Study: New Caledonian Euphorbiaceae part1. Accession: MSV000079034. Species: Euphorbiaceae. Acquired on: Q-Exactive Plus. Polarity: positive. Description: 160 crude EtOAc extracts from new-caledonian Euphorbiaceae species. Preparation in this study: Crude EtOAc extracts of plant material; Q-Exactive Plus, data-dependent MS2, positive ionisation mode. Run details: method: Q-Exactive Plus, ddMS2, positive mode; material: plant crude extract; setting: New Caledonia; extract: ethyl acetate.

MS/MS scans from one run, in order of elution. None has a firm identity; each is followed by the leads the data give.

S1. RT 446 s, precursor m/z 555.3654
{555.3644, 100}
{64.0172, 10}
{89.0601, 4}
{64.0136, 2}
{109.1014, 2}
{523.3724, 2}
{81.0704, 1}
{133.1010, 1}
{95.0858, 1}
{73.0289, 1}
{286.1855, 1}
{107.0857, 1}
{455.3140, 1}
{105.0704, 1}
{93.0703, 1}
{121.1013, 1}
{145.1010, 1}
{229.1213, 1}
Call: By mass alone: 109.1014 C8H13+, 107.0857 C8H11+, 105.0704 C8H9+, 95.0858 C7H11+, 93.0703 C7H9+, 89.0601 C4H9O2+, 81.0704 C6H9+, 73.0289 C3H5O2+. Often a marker: 89.0601 (polyethylene glycol unit); isomers are possible.

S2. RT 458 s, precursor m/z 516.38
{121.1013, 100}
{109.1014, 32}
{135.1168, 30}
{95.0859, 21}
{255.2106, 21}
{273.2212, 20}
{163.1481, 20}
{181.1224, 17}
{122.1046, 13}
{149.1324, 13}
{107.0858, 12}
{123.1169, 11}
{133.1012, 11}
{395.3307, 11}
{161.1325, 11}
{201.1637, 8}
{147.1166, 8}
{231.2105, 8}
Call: By mass alone: 163.1481 C12H19+, 161.1325 C12H17+, 149.1324 C11H17+, 109.1014 C8H13+, 107.0858 C8H11+, 95.0859 C7H11+.

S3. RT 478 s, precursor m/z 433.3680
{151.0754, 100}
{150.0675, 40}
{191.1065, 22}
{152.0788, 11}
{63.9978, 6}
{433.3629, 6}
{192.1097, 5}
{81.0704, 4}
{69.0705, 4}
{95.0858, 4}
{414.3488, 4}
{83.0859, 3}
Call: Not annotated.

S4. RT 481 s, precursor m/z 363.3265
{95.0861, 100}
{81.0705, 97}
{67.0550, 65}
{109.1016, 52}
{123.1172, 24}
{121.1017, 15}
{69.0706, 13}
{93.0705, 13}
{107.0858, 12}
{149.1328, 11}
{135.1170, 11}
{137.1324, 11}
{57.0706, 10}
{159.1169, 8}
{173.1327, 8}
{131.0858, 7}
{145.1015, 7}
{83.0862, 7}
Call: By mass alone: 149.1328 C11H17+, 137.1324 C10H17+, 131.0858 C10H11+, 109.1016 C8H13+, 107.0858 C8H11+, 95.0861 C7H11+, 93.0705 C7H9+, 81.0705 C6H9+.

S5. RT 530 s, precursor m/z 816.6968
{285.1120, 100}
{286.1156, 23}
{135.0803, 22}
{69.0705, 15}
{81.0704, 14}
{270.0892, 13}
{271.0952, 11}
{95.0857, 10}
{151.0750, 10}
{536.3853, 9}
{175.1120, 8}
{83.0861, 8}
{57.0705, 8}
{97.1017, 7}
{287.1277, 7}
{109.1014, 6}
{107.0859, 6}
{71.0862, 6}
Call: By mass alone: 135.0803 C9H11O+, 109.1014 C8H13+, 97.1017 C7H13+, 95.0857 C7H11+, 83.0861 C6H11+, 81.0704 C6H9+, 69.0705 C5H9+, 57.0705 C4H9+.

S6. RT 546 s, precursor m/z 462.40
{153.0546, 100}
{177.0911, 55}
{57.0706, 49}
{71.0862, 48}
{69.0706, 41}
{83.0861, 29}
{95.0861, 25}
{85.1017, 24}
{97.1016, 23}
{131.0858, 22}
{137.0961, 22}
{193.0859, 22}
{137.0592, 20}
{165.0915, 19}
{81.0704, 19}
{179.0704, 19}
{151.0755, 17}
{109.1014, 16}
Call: By mass alone: 153.0546 C8H9O3+, 137.0961 C9H13O+, 131.0858 C10H11+, 97.1016 C7H13+, 95.0861 C7H11+, 85.1017 C6H13+, 83.0861 C6H11+, 71.0862 C5H11+.

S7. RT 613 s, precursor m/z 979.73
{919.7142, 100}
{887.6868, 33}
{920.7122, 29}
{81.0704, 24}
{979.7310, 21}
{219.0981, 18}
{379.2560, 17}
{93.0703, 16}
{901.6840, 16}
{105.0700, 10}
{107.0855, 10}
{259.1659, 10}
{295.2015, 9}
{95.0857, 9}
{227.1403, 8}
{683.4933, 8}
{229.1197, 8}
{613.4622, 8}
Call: By mass alone: 107.0855 C8H11+, 105.0700 C8H9+, 95.0857 C7H11+, 93.0703 C7H9+, 81.0704 C6H9+.

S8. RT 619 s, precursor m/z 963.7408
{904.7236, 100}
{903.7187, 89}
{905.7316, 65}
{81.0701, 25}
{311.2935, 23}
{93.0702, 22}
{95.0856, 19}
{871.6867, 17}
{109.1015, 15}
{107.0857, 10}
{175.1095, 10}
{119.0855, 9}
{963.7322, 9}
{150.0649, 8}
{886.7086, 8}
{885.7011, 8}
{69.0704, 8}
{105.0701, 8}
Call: By mass alone: 119.0855 C9H11+, 109.1015 C8H13+, 107.0857 C8H11+, 105.0701 C8H9+, 95.0856 C7H11+, 93.0702 C7H9+, 81.0701 C6H9+, 69.0704 C5H9+.

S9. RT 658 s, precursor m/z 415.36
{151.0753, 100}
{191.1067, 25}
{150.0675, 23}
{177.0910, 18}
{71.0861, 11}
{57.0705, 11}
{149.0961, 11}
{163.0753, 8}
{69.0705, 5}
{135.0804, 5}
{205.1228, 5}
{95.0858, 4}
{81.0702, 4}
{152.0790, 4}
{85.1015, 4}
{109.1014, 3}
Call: By mass alone: 149.0961 C10H13O+, 135.0804 C9H11O+, 71.0861 C5H11+, 69.0705 C5H9+.

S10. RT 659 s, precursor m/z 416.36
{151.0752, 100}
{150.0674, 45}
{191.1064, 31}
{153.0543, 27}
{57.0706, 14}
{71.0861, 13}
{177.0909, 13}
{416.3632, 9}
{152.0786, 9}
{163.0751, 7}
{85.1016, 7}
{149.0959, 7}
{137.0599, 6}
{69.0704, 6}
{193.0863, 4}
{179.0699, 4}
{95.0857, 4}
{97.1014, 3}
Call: By mass alone: 149.0959 C10H13O+, 137.0599 C8H9O2+, 85.1016 C6H13+, 71.0861 C5H11+, 69.0704 C5H9+.

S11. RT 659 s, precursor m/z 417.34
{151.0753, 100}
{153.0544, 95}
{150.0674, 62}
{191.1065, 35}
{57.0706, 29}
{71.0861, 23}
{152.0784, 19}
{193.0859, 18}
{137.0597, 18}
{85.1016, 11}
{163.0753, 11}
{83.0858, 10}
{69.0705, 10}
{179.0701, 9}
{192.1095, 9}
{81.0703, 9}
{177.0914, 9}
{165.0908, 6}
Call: By mass alone: 153.0544 C8H9O3+, 85.1016 C6H13+, 83.0858 C6H11+, 81.0703 C6H9+, 71.0861 C5H11+, 69.0705 C5H9+.

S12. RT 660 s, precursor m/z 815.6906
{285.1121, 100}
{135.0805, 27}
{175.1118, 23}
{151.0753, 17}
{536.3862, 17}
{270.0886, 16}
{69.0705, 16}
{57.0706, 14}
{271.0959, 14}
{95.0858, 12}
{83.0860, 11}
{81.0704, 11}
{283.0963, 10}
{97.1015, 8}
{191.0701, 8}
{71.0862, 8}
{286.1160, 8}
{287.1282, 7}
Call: By mass alone: 135.0805 C9H11O+, 97.1015 C7H13+, 95.0858 C7H11+, 83.0860 C6H11+, 81.0704 C6H9+, 71.0862 C5H11+, 69.0705 C5H9+.
